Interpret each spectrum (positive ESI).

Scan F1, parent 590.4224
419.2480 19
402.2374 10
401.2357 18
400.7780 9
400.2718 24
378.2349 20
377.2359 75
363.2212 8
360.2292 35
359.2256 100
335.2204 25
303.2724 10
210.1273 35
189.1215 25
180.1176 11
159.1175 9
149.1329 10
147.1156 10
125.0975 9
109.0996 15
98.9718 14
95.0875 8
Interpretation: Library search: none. Formula: undetermined. By mass alone: 159.1175 C12H15+, 149.1329 C11H17+. Retention 656 s.

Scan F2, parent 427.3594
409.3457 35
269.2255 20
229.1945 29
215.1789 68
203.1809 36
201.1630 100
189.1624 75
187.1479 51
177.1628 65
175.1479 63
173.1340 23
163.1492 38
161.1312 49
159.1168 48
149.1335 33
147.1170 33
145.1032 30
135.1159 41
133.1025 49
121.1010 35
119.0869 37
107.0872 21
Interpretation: Ion formula probably C29H47O2+. A better scan would help confirm this. Confidence 0.84. Retention 673 s.
Annotated peaks: 409.3457 C29H45O+ (loss of H2O); 269.2255 C20H29+ (loss of C9H18O2); 229.1945 C17H25+ (loss of C12H22O2); 215.1789 C16H23+; 201.1630 C15H21+; 187.1479 C14H19+; 175.1479 C13H19+; 163.1492 C12H19+; 159.1168 C12H15+; 149.1335 C11H17+; 147.1170 C11H15+; 121.1010 C9H13+

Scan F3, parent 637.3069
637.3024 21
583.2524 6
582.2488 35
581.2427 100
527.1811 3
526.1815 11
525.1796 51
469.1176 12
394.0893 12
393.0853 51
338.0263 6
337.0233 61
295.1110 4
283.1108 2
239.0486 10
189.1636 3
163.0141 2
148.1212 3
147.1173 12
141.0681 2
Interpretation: Ion formula probably C33H51O8P2+. Confidence 0.58. Retention 685 s.
Annotated peaks: 637.3024 C33H51O8P2+ (precursor); 581.2427 C29H43O8P2+ (loss of C4H8); 525.1796 C25H35O8P2+ (loss of C8H16); 469.1176 C21H27O8P2+ (loss of C12H24); 393.0853 C15H23O8P2+; 337.0233 C11H15O8P2+; 147.1173 C11H15+
Possible structures for C33H50O8P2 [M+H]+ (probability): CC(C)(C)c1ccc(OP2(=O)OCC3(CO2)COP(=O)(Oc2ccc(C(C)(C)C)cc2C(C)(C)C)OC3)c(C(C)(C)C)c1 47%; not listed 53%

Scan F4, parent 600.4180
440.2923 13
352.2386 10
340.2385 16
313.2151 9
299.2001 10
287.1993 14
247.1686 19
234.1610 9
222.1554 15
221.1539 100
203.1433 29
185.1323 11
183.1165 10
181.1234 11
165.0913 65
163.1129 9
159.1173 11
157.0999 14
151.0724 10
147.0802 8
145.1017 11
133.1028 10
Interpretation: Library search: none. Formula: undetermined. By mass alone: 159.1173 C12H15+, 145.1017 C11H13+. Retention 734 s.

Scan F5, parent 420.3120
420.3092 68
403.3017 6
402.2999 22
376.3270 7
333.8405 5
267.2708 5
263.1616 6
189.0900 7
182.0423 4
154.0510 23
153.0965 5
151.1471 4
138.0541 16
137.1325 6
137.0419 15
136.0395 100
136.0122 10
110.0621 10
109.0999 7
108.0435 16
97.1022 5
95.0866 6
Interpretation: Ion formula C25H42NO4+; adduct and structure open. A better scan would help confirm this. Confidence 0.91. Retention 757 s.
Annotated peaks: 420.3092 C25H42NO4+ (precursor); 402.2999 C25H40NO3+ (loss of H2O); 154.0510 C7H8NO3+; 138.0541 C7H8NO2+; 137.1325 C10H17+; 136.0395 C7H6NO2+; 108.0435 C6H6NO+; 97.1022 C7H13+

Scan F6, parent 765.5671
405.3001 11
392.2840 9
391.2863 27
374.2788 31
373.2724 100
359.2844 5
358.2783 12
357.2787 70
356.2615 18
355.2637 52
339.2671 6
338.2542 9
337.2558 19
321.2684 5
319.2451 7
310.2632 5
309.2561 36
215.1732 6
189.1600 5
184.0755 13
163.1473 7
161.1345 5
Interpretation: Ion C48H77O7+, likely [M+H]+ of C48H76O7; structure open. A better scan would help confirm this. Confidence 0.70. Retention 757 s.
Annotated peaks: 405.3001 C25H41O4+; 391.2863 C24H39O4+; 373.2724 C24H37O3+; 357.2787 C24H37O2+; 355.2637 C24H35O2+; 339.2671 C24H35O+; 163.1473 C12H19+
Possible structures (probability): CC(CCC(=O)OC1CCC2(C)C(C1)CC(O)C1C2CCC2(C)C(C(C)CCC(=O)O)CCC12)C1CCC2C3C(=O)CC4CC(O)CCC4(C)C3CCC12C as [M+H]+ 16%; CC(CCC(=O)O)C1CCC2C3C(O)CC4CC(OC(=O)CCC(C)C5CCC6C7C(O)CC8CC(O)CCC8(C)C7CC(O)C56C)CCC4(C)C3CCC12C as [M+H-H2O]+ 6%; not listed 78%

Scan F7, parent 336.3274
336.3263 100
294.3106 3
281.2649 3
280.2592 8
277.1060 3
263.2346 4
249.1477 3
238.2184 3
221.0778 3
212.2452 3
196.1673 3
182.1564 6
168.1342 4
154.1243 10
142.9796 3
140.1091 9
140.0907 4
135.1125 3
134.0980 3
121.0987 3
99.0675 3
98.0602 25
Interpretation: Tentatively the lipid FA 18:1 amide of pyrrolidine (C22H41NO, [M+H]+). Retention 790 s.

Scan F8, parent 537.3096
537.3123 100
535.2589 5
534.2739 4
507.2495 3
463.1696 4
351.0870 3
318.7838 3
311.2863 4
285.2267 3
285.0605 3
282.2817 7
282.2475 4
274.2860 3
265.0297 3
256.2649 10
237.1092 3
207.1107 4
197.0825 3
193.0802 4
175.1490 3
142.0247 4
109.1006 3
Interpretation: Ion formula probably C31H47NaO4P+. Another ion of the same compound would help confirm this. Retention 799 s.

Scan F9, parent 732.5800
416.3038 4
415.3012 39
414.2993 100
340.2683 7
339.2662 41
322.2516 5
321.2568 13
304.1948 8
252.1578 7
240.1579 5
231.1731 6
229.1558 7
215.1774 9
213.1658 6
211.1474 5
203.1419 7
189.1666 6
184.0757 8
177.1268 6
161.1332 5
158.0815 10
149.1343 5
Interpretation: Ion C44H78NO7+, likely [M+H]+ of C44H77NO7; structure open. A better scan would help confirm this. Confidence 0.73. Retention 828 s.
Annotated peaks: 414.2993 C26H40NO3+; 322.2516 C23H32N+; 321.2568 C24H33+; 211.1474 C16H19+; 184.0757 C12H10NO+; 177.1268 C12H17O+; 161.1332 C12H17+; 158.0815 C7H12NO3+
Possible structures for C44H77NO7 [M+H]+ (probability): CCCCCCC(O)CCCCCCCCCCC(=O)OC1CCC2(C)C(CCC3C2CC(O)C2(C)C(C(C)CCC(=O)NCC(=O)O)CCC32)C1 (in silico) 10%; CCCCCCCCCCCCCCCC(O)CC(=O)OC1CCC2(C)C(CCC3C2CC(O)C2(C)C(C(C)CCC(=O)NCC(=O)O)CCC32)C1 (in silico) 3%; not listed 87%

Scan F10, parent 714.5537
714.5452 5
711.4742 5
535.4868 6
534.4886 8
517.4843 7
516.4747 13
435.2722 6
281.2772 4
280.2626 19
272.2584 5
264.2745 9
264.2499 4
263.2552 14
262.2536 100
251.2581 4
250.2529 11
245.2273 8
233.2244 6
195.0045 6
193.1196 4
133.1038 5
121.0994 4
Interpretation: Ion C40H76NO9+, likely [M+H]+ of C40H75NO9; structure open. Likely class: Sphingolipids. Confidence 0.92. Retention 845 s.
Annotated peaks: 714.5452 C40H76NO9+ (precursor); 535.4868 C38H63O+ (loss of C2H13NO8); 534.4886 C34H64NO3+ (loss of C6H12O6); 517.4843 C31H65O5+ (loss of C9H11NO4); 280.2626 C18H34NO+; 272.2584 C16H34NO2+; 262.2536 C18H32N+; 250.2529 C17H32N+; 245.2273 C18H29+

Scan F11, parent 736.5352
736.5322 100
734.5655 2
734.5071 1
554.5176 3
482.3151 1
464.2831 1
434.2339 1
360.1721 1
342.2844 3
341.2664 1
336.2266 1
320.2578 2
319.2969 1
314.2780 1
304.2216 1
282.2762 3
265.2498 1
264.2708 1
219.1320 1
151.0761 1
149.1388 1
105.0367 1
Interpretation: Ion formula probably C40H75NNaO9+. A better scan would help confirm this. Retention 847 s.

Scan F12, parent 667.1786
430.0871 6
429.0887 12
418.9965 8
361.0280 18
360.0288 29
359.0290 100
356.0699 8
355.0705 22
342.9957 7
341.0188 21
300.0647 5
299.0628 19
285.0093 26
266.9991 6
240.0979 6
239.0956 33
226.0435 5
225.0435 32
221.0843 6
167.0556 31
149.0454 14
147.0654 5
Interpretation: Likely siloxane background ion. Confidence 0.95. Retention 866 s.

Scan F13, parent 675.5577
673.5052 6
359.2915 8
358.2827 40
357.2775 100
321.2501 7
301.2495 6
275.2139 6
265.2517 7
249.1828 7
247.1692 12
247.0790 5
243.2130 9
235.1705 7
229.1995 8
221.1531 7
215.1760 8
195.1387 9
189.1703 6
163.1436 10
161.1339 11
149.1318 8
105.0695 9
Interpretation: Ion formula probably C42H75O6+. A better scan would help confirm this. Confidence 0.78. Retention 890 s.
Annotated peaks: 357.2775 C24H37O2+; 265.2517 C18H33O+; 247.1692 C16H23O2+; 235.1705 C15H23O2+; 221.1531 C14H21O2+; 195.1387 C12H19O2+; 149.1318 C11H17+; 105.0695 C8H9+

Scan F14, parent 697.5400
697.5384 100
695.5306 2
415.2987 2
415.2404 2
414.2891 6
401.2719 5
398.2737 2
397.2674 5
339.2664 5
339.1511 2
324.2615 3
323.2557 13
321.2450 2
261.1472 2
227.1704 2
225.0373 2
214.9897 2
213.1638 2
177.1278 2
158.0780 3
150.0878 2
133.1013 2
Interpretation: Ion formula probably C42H74NaO6+. A better scan would help confirm this. Retention 909 s.

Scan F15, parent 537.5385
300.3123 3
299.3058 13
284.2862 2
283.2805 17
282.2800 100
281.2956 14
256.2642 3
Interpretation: Tentatively N-[2-(hexadecanoylamino)ethyl]hexadecanamide, CCCCCCCCCCCCCCCC(=O)NCCNC(=O)CCCCCCCCCCCCCCC or a related isomer (C34H68N2O2, [M+H]+). Likely class: Fatty Acyls. Confidence 0.50. Retention 911 s.
Annotated peaks: 299.3058 C18H39N2O+; 282.2800 C18H36NO+; 281.2956 C18H37N2+
Possible structures for C34H68N2O2 [M+H]+ (probability): N-[2-(hexadecanoylamino)ethyl]hexadecanamide, CCCCCCCCCCCCCCCC(=O)NCCNC(=O)CCCCCCCCCCCCCCC 49%; not listed 51%

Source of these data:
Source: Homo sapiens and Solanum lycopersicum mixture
Mass spectrometer: maXis
Extract: 70/30 methanol/water, SPE Oasis HLB
Material: mixture of human serum (NIST SRM 1950), human fecal extracts and tomato seedling extract
Serum percent: 0
Title: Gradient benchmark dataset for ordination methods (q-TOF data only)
